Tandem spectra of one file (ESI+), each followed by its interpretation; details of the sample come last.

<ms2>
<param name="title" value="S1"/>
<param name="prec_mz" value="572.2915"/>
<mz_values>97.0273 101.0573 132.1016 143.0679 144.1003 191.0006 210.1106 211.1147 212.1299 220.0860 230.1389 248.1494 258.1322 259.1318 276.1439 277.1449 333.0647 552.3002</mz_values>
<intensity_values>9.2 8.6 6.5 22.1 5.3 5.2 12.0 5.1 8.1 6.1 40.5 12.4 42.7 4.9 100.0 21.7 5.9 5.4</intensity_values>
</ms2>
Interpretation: Ion C24H46NO14+, likely [M+H]+ of C24H45NO14; structure open. (p = 0.73). tR 131 s.
Peaks:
  m/z 97.0273 C5H5O2+
  m/z 132.1016 C6H14NO2+
  m/z 144.1003 C7H14NO2+
  m/z 210.1106 C11H16NO3+
  m/z 212.1299 C11H18NO3+
  m/z 230.1389 C11H20NO4+
  m/z 248.1494 C11H22NO5+
  m/z 258.1322 C12H20NO5+
  m/z 259.1318 C16H19O3+
  m/z 276.1439 C12H22NO6+
  m/z 333.0647 C9H17O13+

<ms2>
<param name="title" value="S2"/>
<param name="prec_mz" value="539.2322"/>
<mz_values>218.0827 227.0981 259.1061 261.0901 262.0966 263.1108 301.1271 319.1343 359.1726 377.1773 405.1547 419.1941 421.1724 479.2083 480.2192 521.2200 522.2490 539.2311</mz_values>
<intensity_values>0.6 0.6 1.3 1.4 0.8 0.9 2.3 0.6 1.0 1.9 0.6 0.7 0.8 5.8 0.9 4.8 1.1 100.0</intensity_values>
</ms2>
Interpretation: Precursor loses H2O to 521.2200, C2H4O2 to 479.2083, C6H10O5 to 377.1773. Candidate ion formulas, none certain: C24H35N4O10+ (score 0.09, explains 95%). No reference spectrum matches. tR 132 s.

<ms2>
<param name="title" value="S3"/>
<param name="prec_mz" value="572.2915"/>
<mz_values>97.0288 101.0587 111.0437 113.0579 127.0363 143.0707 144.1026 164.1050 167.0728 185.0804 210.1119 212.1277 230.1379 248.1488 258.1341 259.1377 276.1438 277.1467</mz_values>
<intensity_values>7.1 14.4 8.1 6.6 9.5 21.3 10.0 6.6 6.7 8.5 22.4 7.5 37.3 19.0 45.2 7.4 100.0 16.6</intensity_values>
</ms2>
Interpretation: Ion C24H46NO14+, likely [M+H]+ of C24H45NO14; structure open. (p = 0.73). tR 136 s.
Peaks:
  m/z 97.0288 C5H5O2+
  m/z 101.0587 C5H9O2+
  m/z 111.0437 C6H7O2+
  m/z 113.0579 C6H9O2+
  m/z 143.0707 C7H11O3+
  m/z 144.1026 C7H14NO2+
  m/z 164.1050 C10H14NO+
  m/z 185.0804 C9H13O4+
  m/z 210.1119 C11H16NO3+
  m/z 212.1277 C11H18NO3+
  m/z 230.1379 C11H20NO4+
  m/z 248.1488 C11H22NO5+
  m/z 258.1341 C12H20NO5+
  m/z 276.1438 C12H22NO6+

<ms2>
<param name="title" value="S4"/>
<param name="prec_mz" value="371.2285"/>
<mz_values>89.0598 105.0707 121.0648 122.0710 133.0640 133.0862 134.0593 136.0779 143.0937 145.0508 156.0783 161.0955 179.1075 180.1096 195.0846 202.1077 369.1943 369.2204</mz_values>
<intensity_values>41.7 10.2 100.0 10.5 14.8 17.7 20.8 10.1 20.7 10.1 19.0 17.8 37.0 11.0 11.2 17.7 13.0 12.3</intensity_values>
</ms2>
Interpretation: Likely Octaethylene glycol, OCCOCCOCCOCCOCCOCCOCCOCCO (C16H34O9, [M+H]+). This scan alone may not settle the call. (p = 0.74). tR 147 s.
Peaks:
  m/z 89.0598 C4H9O2+ (*CCOCCO)
  m/z 105.0707 C8H9+
  m/z 121.0648 C8H9O+
  m/z 133.0640 C9H9O+
  m/z 133.0862 C6H13O3+ (*CCOCCOCCO)
  m/z 145.0508 C6H9O4+
  m/z 161.0955 C11H13O+
  m/z 179.1075 C11H15O2+
  m/z 195.0846 C7H15O6+
Chance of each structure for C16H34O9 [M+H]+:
  Octaethylene glycol, OCCOCCOCCOCCOCCOCCOCCOCCO: 0.74
  not listed: 0.26

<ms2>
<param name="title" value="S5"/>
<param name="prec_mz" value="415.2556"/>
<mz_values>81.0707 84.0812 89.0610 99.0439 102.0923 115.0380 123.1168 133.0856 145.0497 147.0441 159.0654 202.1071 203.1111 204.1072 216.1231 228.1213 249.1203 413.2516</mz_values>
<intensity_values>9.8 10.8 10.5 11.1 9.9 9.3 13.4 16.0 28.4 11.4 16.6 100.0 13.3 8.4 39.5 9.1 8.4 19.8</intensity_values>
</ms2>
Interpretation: Fragments with one fitting formula: 123.1168 C9H15+, 89.0610 C4H9O2+, 84.0812 C5H10N+, 81.0707 C6H9+. Formula: undetermined. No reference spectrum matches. tR 150 s.

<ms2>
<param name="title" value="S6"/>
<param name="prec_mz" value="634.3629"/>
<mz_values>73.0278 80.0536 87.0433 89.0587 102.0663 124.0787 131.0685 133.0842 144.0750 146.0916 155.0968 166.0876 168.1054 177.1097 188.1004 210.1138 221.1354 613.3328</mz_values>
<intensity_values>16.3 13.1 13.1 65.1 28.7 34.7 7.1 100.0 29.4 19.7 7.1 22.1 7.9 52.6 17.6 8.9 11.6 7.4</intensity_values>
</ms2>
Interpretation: Fragments with one fitting formula: 144.0750 C5H10N3O2+, 89.0587 C4H9O2+, 87.0433 C4H7O2+, 73.0278 C3H5O2+. Possible markers: 89.0587 (polyethylene glycol unit). Formula: undetermined. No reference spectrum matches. tR 206 s.

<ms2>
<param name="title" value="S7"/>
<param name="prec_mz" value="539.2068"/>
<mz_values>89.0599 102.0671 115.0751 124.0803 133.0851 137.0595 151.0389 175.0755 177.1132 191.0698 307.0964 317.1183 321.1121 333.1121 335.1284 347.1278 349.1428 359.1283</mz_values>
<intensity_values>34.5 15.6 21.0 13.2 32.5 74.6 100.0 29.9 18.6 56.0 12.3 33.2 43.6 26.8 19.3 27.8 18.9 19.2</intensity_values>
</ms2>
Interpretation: Candidate ion formulas, none certain: C33H31O7+ (score 0.53, explains 97%); C21H35N2O14+ (score 0.31, explains 97%). Top candidate: [M+H]+ of C33H30O7. Under C33H31O7+: fragments: 359.1283 C23H19O4+, 349.1428 C22H21O4+, 347.1278 C22H19O4+, 335.1284 C21H19O4+, 333.1121 C21H17O4+, 321.1121 C20H17O4+, 317.1183 C21H17O3+, 307.0964 C19H15O4+, 191.0698 C11H11O3+, 175.0755 C11H11O2+, 151.0389 C8H7O3+, 137.0595 C8H9O2+, 115.0751 C6H11O2+. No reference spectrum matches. tR 215 s.

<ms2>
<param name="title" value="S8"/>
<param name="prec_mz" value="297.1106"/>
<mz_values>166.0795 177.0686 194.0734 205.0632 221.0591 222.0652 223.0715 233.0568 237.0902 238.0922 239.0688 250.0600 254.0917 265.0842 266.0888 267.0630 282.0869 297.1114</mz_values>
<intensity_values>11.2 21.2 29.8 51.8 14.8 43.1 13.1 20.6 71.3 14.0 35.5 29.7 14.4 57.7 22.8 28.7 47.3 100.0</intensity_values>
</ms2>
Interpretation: Ion C18H17O4+, likely [M+H]+ of C18H16O4; structure open. This scan alone may not settle the call. (p = 0.72). tR 218 s.
Peaks:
  m/z 177.0686 C14H9+
  m/z 205.0632 C15H9O+
  m/z 221.0591 C15H9O2+
  m/z 233.0568 C16H9O2+
  m/z 237.0902 C16H13O2+
  m/z 239.0688 C15H11O3+
  m/z 265.0842 C17H13O3+
  m/z 267.0630 C16H11O4+
  m/z 297.1114 C18H17O4+ precursor
Chance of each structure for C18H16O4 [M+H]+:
  5-(4-hydroxy-3-methoxyphenyl)-3-methoxynaphthalen-2-ol, COc1cc(-c2cccc3cc(O)c(OC)cc23)ccc1O: 0.33
  Dehydroxymethylailanthoidol, C=Cc1cc(OC)c2oc(-c3ccc(O)c(OC)c3)cc2c1: 0.10
  8-(4-hydroxy-3-methoxyphenyl)-3-methoxynaphthalen-2-ol, COc1cc(-c2cccc3cc(OC)c(O)cc23)ccc1O: 0.08
  COc1ccc(C=Cc2cc(OC)c3ccoc3c2)cc1O: 0.05
  COc1ccc(C=Cc2cc(OC)c3occc3c2)cc1O: 0.04
  not listed: 0.40

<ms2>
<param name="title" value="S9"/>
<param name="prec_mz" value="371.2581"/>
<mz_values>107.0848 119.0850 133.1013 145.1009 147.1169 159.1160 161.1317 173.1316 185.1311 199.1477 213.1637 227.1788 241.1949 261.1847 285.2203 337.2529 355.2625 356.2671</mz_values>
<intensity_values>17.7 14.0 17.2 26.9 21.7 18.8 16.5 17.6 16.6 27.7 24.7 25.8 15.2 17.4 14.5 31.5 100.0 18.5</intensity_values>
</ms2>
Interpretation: The ion is C24H35O3+. Likely class: Steroids and steroid derivatives. (p = 1.00). tR 244 s.
Peaks:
  m/z 107.0848 C8H11+
  m/z 119.0850 C9H11+
  m/z 133.1013 C10H13+
  m/z 145.1009 C11H13+
  m/z 147.1169 C11H15+
  m/z 159.1160 C12H15+
  m/z 161.1317 C12H17+
  m/z 173.1316 C13H17+
  m/z 185.1311 C14H17+
  m/z 199.1477 C15H19+
  m/z 213.1637 C16H21+
  m/z 227.1788 C17H23+
  m/z 241.1949 C18H25+
  m/z 261.1847 C17H25O2+
  m/z 285.2203 C20H29O+

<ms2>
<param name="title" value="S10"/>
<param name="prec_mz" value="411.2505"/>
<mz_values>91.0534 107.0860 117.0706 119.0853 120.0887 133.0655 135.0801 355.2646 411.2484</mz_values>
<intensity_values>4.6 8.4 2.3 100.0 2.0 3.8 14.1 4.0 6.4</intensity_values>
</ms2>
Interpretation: Tentative composition C24H36NaO4+. This scan alone may not settle the call. (p = 0.74). tR 244 s.
Peaks:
  m/z 107.0860 C8H11+
  m/z 119.0853 C9H11+
  m/z 135.0801 C9H11O+
  m/z 411.2484 C24H36NaO4+ precursor

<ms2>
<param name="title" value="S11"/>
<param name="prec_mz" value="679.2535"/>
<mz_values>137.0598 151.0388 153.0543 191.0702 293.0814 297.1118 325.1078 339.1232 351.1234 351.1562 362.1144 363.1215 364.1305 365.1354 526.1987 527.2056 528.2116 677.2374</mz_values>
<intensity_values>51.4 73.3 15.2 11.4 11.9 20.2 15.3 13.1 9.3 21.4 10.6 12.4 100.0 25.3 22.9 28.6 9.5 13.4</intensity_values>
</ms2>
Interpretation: Candidate ion formulas, none certain: C40H39O10+ (score 0.11, explains 100%). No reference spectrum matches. tR 251 s.

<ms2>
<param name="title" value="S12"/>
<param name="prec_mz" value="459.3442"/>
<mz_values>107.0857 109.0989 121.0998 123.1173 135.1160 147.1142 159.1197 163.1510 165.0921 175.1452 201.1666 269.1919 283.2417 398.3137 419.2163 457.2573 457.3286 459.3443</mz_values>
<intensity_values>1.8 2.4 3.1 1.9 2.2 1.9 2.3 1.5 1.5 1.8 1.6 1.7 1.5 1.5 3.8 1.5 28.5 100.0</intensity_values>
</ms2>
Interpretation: Tentative composition C29H47O4+. The call may need more than this one scan. tR 266 s.

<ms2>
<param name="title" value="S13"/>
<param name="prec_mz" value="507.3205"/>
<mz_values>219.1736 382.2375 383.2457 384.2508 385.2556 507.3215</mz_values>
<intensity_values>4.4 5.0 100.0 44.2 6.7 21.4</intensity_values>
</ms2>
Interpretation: Candidate ion formulas, none certain: C31H43N2O4+ (score 0.13, explains 100%). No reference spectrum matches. tR 281 s.

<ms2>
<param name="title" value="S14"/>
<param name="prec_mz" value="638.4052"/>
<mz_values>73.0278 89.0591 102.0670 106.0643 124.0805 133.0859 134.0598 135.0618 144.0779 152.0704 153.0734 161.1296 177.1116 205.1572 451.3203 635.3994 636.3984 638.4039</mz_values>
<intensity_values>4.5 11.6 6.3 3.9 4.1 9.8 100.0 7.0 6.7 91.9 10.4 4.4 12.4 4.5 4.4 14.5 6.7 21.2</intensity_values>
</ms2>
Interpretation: Tentatively CNc1ccccc1C(=O)OC1CC2(C)C(O)CC3(C)C(C(=O)CC4C5(C)CCC(O)C(C)(CO)C5CCC43C)C2CC1(C)C=O or a related isomer (C38H55NO7, [M+H]+). Likely class: Prenol lipids. This scan alone may not settle the call. (p = 0.52). tR 293 s.
Peaks:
  m/z 73.0278 C3H5O2+
  m/z 134.0598 C8H8NO+
  m/z 152.0704 C8H10NO2+
  m/z 205.1572 C14H21O+
  m/z 451.3203 C30H43O3+
Chance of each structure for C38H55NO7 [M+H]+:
  CNc1ccccc1C(=O)OC1CC2(C)C(O)CC3(C)C(C(=O)CC4C5(C)CCC(O)C(C)(CO)C5CCC43C)C2CC1(C)C=O: 0.40
  CNc1ccccc1C(=O)OC1CC2(C)C(O)CC3(C)C4(C)CCC5C(C)(CO)C(O)CCC5(C)C4CC4OC43C2CC1(C)C=O: 0.16
  not listed: 0.44

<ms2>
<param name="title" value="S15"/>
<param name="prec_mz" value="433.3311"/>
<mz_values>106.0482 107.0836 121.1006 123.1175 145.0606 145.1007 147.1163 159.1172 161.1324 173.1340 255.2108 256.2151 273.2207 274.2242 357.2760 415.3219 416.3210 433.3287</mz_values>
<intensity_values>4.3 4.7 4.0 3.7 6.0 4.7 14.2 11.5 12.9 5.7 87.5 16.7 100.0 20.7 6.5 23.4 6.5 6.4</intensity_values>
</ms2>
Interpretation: Tentatively Barbourgenin, CC1C2C(CC3C4CCC5CC(O)CCC5(C)C4CCC32C)OC12CCC(CO)CO2 or a related isomer (C27H44O4, [M+H]+). (p = 0.50). tR 295 s.
Peaks:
  m/z 107.0836 C8H11+
  m/z 121.1006 C9H13+
  m/z 145.1007 C11H13+
  m/z 147.1163 C11H15+
  m/z 159.1172 C12H15+
  m/z 161.1324 C12H17+
  m/z 255.2108 C19H27+
  m/z 273.2207 C19H29O+
  m/z 357.2760 C24H37O2+
  m/z 415.3219 C27H43O3+
  m/z 433.3287 C27H45O4+ precursor

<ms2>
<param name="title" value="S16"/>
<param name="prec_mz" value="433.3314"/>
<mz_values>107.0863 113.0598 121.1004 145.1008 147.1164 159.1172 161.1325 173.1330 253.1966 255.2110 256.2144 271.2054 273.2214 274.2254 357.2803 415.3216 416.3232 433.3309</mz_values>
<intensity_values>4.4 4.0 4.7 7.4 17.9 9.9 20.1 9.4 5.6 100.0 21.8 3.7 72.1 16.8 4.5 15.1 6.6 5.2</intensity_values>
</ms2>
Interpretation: Tentatively Barbourgenin, CC1C2C(CC3C4CCC5CC(O)CCC5(C)C4CCC32C)OC12CCC(CO)CO2 or a related isomer (C27H44O4, [M+H]+). (p = 0.50). tR 303 s.
Peaks:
  m/z 107.0863 C8H11+
  m/z 121.1004 C9H13+
  m/z 145.1008 C11H13+
  m/z 147.1164 C11H15+
  m/z 159.1172 C12H15+
  m/z 161.1325 C12H17+
  m/z 173.1330 C13H17+
  m/z 255.2110 C19H27+
  m/z 273.2214 C19H29O+
  m/z 357.2803 C24H37O2+
  m/z 415.3216 C27H43O3+
  m/z 433.3309 C27H45O4+ precursor

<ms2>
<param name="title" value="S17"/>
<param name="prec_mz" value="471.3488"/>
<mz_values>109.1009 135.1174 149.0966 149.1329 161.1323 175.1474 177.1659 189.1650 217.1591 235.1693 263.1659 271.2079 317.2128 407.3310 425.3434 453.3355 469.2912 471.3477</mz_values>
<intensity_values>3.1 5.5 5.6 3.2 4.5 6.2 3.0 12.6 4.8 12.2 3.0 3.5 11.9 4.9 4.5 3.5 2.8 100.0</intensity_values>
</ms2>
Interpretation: Tentatively enoxolone, CC1(C(=O)O)CCC2(C)CCC3(C)C(=CC(=O)C4C5(C)CCC(O)C(C)(C)C5CCC43C)C2C1 or a related isomer (C30H46O4, [M+H]+). Likely class: Prenol lipids. This scan alone may not settle the call. (p = 0.60). tR 312 s.
Peaks:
  m/z 109.1009 C8H13+
  m/z 135.1174 C10H15+
  m/z 149.0966 C10H13O+
  m/z 149.1329 C11H17+
  m/z 161.1323 C12H17+
  m/z 175.1474 C13H19+
  m/z 189.1650 C14H21+
  m/z 217.1591 C15H21O+
  m/z 235.1693 C15H23O2+
  m/z 263.1659 C16H23O3+
  m/z 271.2079 C19H27O+
  m/z 317.2128 C20H29O3+
  m/z 407.3310 C29H43O+
  m/z 425.3434 C29H45O2+
  m/z 453.3355 C30H45O3+
  m/z 471.3477 C30H47O4+ precursor
Chance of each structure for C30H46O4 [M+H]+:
  enoxolone, CC1(C(=O)O)CCC2(C)CCC3(C)C(=CC(=O)C4C5(C)CCC(O)C(C)(C)C5CCC43C)C2C1: 0.43
  Obtusilin, CC1CCC2(C(=O)O)CCC3(C)C(=CC(=O)C4C5(C)CCC(O)C(C)(C)C5CCC43C)C2C1C: 0.10
  CC1(C)CCC2(C(=O)O)CCC3(C)C(=CC(=O)C4C5(C)CCC(O)C(C)(C)C5CCC43C)C2C1: 0.08
  CC1(C(=O)O)CCC2(C)CCC3(C)C(C(=O)C=C4C5(C)CCC(O)C(C)(C)C5CCC43C)C2C1: 0.05
  not listed: 0.34

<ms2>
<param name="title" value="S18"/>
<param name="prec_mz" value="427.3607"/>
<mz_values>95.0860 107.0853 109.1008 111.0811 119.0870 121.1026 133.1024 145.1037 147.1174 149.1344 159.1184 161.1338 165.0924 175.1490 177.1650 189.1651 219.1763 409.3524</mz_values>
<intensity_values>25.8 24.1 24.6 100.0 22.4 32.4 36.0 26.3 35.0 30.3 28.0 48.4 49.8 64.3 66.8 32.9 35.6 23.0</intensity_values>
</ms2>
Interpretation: The ion is C29H47O2+. This scan alone may not settle the call. (p = 0.95). tR 341 s.
Peaks:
  m/z 95.0860 C7H11+
  m/z 107.0853 C8H11+
  m/z 109.1008 C8H13+
  m/z 111.0811 C7H11O+
  m/z 119.0870 C9H11+
  m/z 121.1026 C9H13+
  m/z 133.1024 C10H13+
  m/z 147.1174 C11H15+
  m/z 161.1338 C12H17+
  m/z 165.0924 C10H13O2+
  m/z 175.1490 C13H19+
  m/z 177.1650 C13H21+
  m/z 189.1651 C14H21+

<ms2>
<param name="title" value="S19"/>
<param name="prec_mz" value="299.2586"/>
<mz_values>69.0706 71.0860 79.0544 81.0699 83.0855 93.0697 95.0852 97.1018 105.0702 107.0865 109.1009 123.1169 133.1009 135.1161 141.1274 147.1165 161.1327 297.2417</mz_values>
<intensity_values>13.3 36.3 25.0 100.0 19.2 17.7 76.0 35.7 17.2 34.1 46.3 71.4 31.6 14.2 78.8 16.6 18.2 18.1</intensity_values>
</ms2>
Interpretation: Tentatively 10-Oxooctadecanoic acid, CCCCCCCCC(=O)CCCCCCCCC(=O)O (C18H34O3, [M+H]+). Likely class: Fatty Acyls. (p = 0.65). tR 345 s.
Peaks:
  m/z 69.0706 C5H9+
  m/z 71.0860 C5H11+
  m/z 79.0544 C6H7+
  m/z 81.0699 C6H9+
  m/z 83.0855 C6H11+
  m/z 93.0697 C7H9+
  m/z 95.0852 C7H11+
  m/z 97.1018 C7H13+
  m/z 105.0702 C8H9+
  m/z 107.0865 C8H11+
  m/z 109.1009 C8H13+
  m/z 123.1169 C9H15+
  m/z 133.1009 C10H13+
  m/z 135.1161 C10H15+
  m/z 141.1274 C9H17O+
  m/z 147.1165 C11H15+
  m/z 161.1327 C12H17+
Chance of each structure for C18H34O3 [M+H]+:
  10-Oxooctadecanoic acid, CCCCCCCCC(=O)CCCCCCCCC(=O)O: 0.65
  not listed: 0.35

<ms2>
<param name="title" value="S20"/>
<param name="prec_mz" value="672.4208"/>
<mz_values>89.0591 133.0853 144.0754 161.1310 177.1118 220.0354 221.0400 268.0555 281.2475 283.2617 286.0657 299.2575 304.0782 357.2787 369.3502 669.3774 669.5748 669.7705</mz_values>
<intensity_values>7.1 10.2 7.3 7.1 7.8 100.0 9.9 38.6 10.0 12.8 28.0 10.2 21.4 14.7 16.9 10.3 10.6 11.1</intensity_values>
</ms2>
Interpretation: Tentative composition C35H63NO9P+. (p = 0.66). tR 349 s.
Peaks:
  m/z 161.1310 C12H17+
  m/z 220.0354 C7H11NO5P+
  m/z 268.0555 C8H15NO7P+
  m/z 281.2475 C18H33O2+
  m/z 283.2617 C18H35O2+
  m/z 299.2575 C18H35O3+
  m/z 357.2787 C24H37O2+
  m/z 369.3502 C27H45+

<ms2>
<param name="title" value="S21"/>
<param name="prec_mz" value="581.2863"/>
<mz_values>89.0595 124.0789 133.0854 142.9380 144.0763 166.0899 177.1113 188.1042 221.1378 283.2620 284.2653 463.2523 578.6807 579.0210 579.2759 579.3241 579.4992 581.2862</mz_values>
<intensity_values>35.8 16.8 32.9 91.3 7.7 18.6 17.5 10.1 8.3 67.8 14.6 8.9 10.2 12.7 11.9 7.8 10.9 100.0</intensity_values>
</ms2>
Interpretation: Fragments with one fitting formula: 89.0595 C4H9O2+. Possible markers: 89.0595 (polyethylene glycol unit). Formula: undetermined. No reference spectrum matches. tR 357 s.

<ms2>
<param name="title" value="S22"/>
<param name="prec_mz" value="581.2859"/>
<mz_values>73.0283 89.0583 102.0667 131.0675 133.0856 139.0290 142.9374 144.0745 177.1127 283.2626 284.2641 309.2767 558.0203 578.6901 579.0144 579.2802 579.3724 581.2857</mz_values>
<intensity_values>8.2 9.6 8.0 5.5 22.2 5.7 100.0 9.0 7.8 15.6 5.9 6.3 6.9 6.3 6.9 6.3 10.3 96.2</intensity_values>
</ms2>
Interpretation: Fragments with one fitting formula: 89.0583 C4H9O2+, 73.0283 C3H5O2+. Formula: undetermined. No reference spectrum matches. tR 359 s.

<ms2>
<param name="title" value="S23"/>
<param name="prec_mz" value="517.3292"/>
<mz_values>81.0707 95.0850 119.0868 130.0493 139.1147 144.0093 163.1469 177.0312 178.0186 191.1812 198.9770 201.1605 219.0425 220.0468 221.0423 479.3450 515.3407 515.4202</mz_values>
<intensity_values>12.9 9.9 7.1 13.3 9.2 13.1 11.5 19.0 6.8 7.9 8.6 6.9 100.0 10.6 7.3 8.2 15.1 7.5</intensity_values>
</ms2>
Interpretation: Fragments with one fitting formula: 81.0707 C6H9+. Formula: undetermined. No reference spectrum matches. tR 379 s.

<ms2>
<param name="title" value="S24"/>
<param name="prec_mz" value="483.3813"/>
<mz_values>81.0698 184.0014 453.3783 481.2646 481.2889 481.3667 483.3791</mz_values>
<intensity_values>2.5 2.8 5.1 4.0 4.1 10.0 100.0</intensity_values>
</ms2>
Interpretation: Tentative composition C30H52NaO3+. This scan alone may not settle the call. tR 397 s.

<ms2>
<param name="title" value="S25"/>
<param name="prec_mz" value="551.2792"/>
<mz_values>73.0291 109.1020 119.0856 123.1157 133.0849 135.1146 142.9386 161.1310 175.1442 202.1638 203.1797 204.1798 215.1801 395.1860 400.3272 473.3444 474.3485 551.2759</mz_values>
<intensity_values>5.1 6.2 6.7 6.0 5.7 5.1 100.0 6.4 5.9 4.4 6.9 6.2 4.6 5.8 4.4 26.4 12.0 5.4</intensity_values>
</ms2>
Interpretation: Fragments with one fitting formula: 119.0856 C9H11+, 109.1020 C8H13+, 73.0291 C3H5O2+. Formula: undetermined. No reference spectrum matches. tR 404 s.
